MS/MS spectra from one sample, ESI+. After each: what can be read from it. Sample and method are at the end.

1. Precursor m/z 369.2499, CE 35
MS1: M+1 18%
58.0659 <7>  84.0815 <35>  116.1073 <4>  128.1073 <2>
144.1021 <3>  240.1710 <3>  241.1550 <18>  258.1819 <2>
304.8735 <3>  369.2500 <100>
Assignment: Best ion formula, uncertain: C18H33N4O4+. Estimated probability 0.81. It comes off at 851 s.
Peak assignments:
369.2500 = C18H33N4O4+ (precursor)
258.1819 = C12H24N3O3+
241.1550 = C12H21N2O3+
240.1710 = C12H22N3O2+
144.1021 = C7H14NO2+
128.1073 = C7H14NO+
116.1073 = C6H14NO+
84.0815 = C5H10N+
58.0659 = C3H8N+

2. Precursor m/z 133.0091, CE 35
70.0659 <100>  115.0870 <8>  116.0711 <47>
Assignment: No confident formula. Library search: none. The spectrum may be mixed. It comes off at 873 s.

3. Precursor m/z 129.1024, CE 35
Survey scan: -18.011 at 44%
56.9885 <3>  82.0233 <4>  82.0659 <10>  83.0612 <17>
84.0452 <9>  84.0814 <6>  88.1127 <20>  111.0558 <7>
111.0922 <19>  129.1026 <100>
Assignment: Composition C6H13N2O+; not identified further. Estimated probability 1.00. It comes off at 875 s.
Peak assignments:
129.1026 = C6H13N2O+ (precursor)
111.0922 = C6H11N2+ loss of H2O
84.0814 = C5H10N+ loss of CH3NO
84.0452 = C4H6NO+ loss of C2H7N
83.0612 = C4H7N2+ loss of C2H6O
82.0659 = C5H8N+ loss of CH5NO

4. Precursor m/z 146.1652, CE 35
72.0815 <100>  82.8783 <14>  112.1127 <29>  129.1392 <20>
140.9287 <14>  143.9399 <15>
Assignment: [M+H]+ of C7H19N3, probably spermidine, NCCCCNCCCN. Estimated probability 0.88. It comes off at 870 s.
Peak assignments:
129.1392 = C7H17N2+ loss of NH3
72.0815 = C4H10N+ (piece *CCCCN)
Possible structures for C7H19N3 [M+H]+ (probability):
88% spermidine, NCCCCNCCCN
12% other

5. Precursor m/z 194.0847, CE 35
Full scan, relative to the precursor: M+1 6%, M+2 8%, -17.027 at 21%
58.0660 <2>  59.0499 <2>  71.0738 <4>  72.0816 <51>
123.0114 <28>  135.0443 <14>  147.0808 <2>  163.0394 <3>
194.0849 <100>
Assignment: Tentatively 3-[2-hydroxypropyl(methyl)amino]propane-1-sulfonic acid, CC(O)CN(C)CCCS(=O)(=O)O or a related isomer (C7H17NO4S, [M+H-H2O]+). Estimated probability 0.50. It comes off at 875 s.
Peak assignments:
194.0849 = C7H16NO3S+ (precursor)
123.0114 = C3H7O3S+ loss of C4H9N
72.0816 = C4H10N+
Possible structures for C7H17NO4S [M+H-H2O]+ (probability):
27% 3-[2-hydroxypropyl(methyl)amino]propane-1-sulfonic acid, CC(O)CN(C)CCCS(=O)(=O)O
3% C[N+](C)(CCO)CCCS(=O)(=O)[O-]
70% other

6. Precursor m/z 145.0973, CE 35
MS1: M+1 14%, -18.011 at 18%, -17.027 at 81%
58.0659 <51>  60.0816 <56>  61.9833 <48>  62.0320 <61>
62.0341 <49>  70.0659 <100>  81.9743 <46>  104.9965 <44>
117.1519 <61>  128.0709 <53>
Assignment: Composition C6H13N2O2+; not identified further. Some main peaks are unassigned, so the spectrum may be mixed. It comes off at 872 s.

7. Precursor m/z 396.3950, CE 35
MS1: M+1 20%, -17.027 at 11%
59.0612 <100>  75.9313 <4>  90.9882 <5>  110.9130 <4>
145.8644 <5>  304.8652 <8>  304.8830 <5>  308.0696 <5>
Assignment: Best ion formula, uncertain: C24H50N3O+. Another ion of the same compound would help confirm this. Estimated probability 0.87. It comes off at 849 s.
Peak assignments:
59.0612 = C2H7N2+

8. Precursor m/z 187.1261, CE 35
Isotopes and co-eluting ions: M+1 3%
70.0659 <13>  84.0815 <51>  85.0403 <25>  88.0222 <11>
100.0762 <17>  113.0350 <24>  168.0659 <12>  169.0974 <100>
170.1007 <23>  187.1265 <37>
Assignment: Small ions: 84.0815 C5H10N+, 70.0659 C4H8N+. Possible markers: 84.0815 (lysine or pipecolate immonium). No confident formula. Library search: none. It comes off at 872 s.

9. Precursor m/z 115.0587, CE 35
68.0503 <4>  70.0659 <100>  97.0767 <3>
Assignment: Ion C5H8NO2+, likely [M+H]+ of C5H7NO2; structure open. The selected precursor is its M+1 isotope peak. Estimated probability 0.78. The spectrum may be mixed. It comes off at 872 s.

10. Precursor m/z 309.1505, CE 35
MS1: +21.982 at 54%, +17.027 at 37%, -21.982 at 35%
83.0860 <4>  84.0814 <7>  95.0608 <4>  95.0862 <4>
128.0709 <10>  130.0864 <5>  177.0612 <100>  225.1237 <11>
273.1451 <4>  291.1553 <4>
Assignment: Small ions: 84.0814 C5H10N+. No confident formula. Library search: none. It comes off at 871 s.

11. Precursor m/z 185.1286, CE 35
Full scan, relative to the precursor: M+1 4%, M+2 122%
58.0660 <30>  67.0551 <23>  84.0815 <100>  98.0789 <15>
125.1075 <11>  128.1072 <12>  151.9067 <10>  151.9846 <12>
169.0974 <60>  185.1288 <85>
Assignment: Ion C9H17N2O2+, likely [M+H]+ of C9H16N2O2; structure open. Estimated probability 0.81. It comes off at 858 s.
Peak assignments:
185.1288 = C9H17N2O2+ (precursor)
169.0974 = C8H13N2O2+ loss of CH4
128.1072 = C7H14NO+ loss of C2H3NO
125.1075 = C7H13N2+ loss of C2H4O2
84.0815 = C5H10N+
67.0551 = C5H7+
58.0660 = C3H8N+

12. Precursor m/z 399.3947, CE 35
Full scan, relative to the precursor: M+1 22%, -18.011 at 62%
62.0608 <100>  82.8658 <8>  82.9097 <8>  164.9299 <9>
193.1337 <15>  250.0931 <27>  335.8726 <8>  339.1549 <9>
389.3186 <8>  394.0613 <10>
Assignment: Small ions: 62.0608 C2H8NO+. Tentative formulas, best first: C24H51N2O2+ (29% of fragment height). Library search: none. It comes off at 863 s.

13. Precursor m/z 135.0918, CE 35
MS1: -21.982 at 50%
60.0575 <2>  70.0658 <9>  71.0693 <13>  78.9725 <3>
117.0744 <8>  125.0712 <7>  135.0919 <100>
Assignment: Small ions: 70.0658 C4H8N+. Possible markers: 70.0658 (proline immonium). No confident formula. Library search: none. It comes off at 865 s.

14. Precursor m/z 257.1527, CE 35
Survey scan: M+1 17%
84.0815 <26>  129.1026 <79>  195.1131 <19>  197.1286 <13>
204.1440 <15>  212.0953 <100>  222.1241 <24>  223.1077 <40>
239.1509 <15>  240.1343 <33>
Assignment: Mass differences fit C2H7N to 212.0953. Small ions: 84.0815 C5H10N+. Possible markers: 84.0815 (lysine or pipecolate immonium). No confident formula. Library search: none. It comes off at 869 s.

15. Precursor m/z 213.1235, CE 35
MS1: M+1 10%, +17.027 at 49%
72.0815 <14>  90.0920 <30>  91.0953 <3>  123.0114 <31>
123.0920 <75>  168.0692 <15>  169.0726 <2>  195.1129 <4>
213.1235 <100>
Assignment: Best ion formula, uncertain: C10H17N2O3+. Estimated probability 0.83. It comes off at 875 s.
Peak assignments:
213.1235 = C10H17N2O3+ (precursor)
195.1129 = C10H15N2O2+ loss of H2O
123.0920 = C7H11N2+ loss of C3H6O3
90.0920 = C4H12NO+
72.0815 = C4H10N+

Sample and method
Source: Bacteroides thetaiotaomicron
Mass spectrometer: Thermo Q-Exactive HF
Run details: material: microbial cells; treatment: 13C-labelled inulin tracer; strain: ATCC 29148; time: 24 h; method: HILIC-HRMS; sample source: Bacteroides thetaiotaomicron cells
Title: Investigation of polyamine biosynthesis and metabolism in gut microbiome by stale isotope resolved metabolomics
